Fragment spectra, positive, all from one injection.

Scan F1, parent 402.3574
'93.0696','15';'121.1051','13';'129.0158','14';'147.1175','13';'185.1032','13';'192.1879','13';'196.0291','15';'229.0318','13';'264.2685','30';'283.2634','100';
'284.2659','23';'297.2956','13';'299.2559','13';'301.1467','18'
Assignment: Best ion formula, uncertain: C23H48NO4+. Some main peaks are unassigned, so the spectrum may be mixed. Retention 7.3 min.

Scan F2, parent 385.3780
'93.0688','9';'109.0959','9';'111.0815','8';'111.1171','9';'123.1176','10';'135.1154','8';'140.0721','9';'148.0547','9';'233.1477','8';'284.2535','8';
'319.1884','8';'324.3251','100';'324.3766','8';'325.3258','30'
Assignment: By mass alone: 123.1176 C9H15+, 111.1171 C8H15+. Formula: undetermined. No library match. Retention 7.9 min.

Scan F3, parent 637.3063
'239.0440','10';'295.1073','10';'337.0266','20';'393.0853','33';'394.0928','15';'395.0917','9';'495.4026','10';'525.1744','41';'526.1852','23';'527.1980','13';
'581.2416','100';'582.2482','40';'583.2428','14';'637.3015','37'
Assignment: Mass differences fit C4H8 to 581.2416. Formula: undetermined. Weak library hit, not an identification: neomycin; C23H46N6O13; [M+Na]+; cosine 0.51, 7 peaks. Retention 8.6 min.

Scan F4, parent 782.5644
'146.9808','24' C2H5NaO4P+;'184.0717','100';'185.0737','11';'262.0510','9';'263.0460','6';'339.2959','7';'391.3253','7';'445.0169','8';'597.4775','6';'598.5536','6';
'599.5018','12';'723.4911','7' C39H73NaO8P+ (loss of C3H9N);'724.4943','9';'782.5591','17'
Assignment: Best ion formula, uncertain: C42H82NNaO8P+. Estimated probability 0.87. Retention 9.1 min.

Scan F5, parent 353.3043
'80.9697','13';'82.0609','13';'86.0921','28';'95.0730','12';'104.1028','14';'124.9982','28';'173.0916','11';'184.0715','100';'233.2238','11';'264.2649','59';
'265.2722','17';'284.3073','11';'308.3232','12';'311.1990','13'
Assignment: Formula: undetermined. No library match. Retention 9.6 min.

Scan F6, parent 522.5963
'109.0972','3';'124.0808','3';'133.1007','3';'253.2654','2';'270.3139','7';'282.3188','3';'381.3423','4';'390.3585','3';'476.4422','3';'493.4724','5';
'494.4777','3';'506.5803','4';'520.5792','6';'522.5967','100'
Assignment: Best ion formula, uncertain: C36H76N+. Retention 10.6 min.

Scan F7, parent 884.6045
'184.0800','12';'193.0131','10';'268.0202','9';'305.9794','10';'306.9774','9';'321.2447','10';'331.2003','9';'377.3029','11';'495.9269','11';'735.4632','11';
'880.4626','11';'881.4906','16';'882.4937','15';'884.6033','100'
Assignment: The ion is C46H87NNaO13+. Another ion of the same compound would help confirm this. Retention 10.7 min.

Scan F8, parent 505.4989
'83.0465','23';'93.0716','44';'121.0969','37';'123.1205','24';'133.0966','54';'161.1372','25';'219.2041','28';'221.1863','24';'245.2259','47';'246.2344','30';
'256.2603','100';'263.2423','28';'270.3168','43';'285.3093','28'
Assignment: By mass alone: 133.0966 C5H13N2O2+, 121.0969 C4H13N2O2+. Formula: undetermined. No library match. Retention 11.2 min.

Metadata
Organism listed for the study: Pseudomonas aeruginosa group
Mass spectrometer: maXis
Study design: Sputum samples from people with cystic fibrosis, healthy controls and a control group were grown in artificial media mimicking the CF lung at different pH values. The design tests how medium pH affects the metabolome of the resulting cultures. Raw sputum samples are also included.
Sample: health: cystic fibrosis; setting: pH 7.5; material: sputum culture in artificial CF medium
Dataset: WinCF pH Experiments
